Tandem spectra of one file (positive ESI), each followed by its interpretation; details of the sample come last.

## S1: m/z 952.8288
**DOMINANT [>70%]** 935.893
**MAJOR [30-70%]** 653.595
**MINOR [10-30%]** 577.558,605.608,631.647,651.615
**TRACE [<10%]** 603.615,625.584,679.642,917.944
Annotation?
Ion formula C61H110NO6+; adduct and structure open. A better scan would help confirm this. tR 28.1 min.

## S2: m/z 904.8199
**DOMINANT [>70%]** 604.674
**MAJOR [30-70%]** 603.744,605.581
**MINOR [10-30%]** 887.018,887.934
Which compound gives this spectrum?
Ion formula C57H108NO6+; adduct and structure open. What was isolated is the M+2 isotope of that ion. tR 28.2 min.

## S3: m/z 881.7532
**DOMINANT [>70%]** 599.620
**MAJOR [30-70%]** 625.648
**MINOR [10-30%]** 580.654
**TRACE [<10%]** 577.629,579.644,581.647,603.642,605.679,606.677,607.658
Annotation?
Ion formula C55H102NaO6+; adduct and structure open. A better scan would help confirm this. tR 28.2 min.

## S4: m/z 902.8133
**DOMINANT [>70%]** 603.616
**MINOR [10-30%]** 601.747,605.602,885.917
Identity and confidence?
Ion formula C57H108NO6+; adduct and structure open. A better scan would help confirm this. tR 28.3 min.

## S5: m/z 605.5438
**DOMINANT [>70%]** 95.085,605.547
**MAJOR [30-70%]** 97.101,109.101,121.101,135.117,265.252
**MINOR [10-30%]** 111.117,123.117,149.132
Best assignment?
Low-mass fragments fit 149.132 C11H17+, 135.117 C10H15+, 123.117 C9H15+, 121.101 C9H13+, 111.117 C8H15+, 109.101 C8H13+, 97.101 C7H13+, 95.085 C7H11+. Tentative formulas, best first: C34H73N2O6+ (score 0.48, explains 77%). tR 28.3 min.

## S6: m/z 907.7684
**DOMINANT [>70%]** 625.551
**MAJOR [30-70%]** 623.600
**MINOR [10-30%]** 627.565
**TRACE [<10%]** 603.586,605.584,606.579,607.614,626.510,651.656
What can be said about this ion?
C57H104NaO6+; most likely C57H104O6 as [M+Na]+. No structure assigned. Likely class: Glycerolipids. A better scan would help confirm this. Confidence 0.91. tR 28.3 min.
Fragment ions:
603.586: C44H75+
625.551: C40H74NaO3+

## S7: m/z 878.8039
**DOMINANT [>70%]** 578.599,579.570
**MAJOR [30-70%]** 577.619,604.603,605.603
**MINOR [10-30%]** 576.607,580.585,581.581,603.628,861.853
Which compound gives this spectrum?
Tentative composition C55H106NO6+. Likely class: Glycerolipids. What was isolated is the M+2 isotope of that ion. Confidence 0.89. tR 28.3 min.

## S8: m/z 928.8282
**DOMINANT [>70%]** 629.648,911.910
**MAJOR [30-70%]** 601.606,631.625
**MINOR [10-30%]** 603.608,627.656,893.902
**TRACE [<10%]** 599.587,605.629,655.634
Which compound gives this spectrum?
Tentative composition C59H110NO6+. tR 28.3 min.

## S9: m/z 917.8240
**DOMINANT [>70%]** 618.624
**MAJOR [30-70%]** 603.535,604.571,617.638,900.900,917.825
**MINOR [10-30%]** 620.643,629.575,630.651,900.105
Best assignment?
Tentative composition C57H109N2O6+. Another ion of the same compound would help confirm this. tR 28.4 min.

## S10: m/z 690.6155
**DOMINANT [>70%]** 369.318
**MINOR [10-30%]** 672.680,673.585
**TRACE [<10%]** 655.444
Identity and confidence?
Tentative composition C47H80NO2+. tR 28.4 min.

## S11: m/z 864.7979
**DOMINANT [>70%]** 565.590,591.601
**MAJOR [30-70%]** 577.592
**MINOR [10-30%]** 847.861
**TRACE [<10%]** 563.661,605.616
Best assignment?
C54H106NO6+; most likely C54H102O6 as [M+NH4]+. No structure assigned. Likely class: Glycerolipids. A better scan would help confirm this. Confidence 0.92. tR 28.4 min.
Fragment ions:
565.590: C38H77O2+
577.592: C39H77O2+

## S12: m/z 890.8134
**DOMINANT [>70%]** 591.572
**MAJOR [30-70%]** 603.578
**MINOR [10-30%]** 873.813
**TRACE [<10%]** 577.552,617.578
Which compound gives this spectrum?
Tentative composition C56H108NO6+. tR 28.4 min.
Fragment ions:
577.552: C38H73O3+
591.572: C39H75O3+
873.813: C56H107NO5+•

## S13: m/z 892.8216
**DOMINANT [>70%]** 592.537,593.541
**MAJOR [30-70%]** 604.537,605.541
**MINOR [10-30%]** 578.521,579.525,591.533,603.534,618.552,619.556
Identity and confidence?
Tentative composition C56H108NO6+. What was isolated is the M+2 isotope of that ion. tR 28.5 min.

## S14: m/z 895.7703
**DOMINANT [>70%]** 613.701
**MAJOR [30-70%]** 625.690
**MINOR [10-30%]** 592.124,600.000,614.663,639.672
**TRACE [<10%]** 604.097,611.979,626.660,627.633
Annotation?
Ion formula C56H104NaO6+; adduct and structure open. A better scan would help confirm this. tR 28.5 min.

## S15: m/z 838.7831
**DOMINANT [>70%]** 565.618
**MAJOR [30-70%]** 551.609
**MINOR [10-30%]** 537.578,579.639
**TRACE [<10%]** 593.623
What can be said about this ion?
Ion formula C52H104NO6+; adduct and structure open. A better scan would help confirm this. tR 28.5 min.

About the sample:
MS platform: LTQ Velos ETD
Study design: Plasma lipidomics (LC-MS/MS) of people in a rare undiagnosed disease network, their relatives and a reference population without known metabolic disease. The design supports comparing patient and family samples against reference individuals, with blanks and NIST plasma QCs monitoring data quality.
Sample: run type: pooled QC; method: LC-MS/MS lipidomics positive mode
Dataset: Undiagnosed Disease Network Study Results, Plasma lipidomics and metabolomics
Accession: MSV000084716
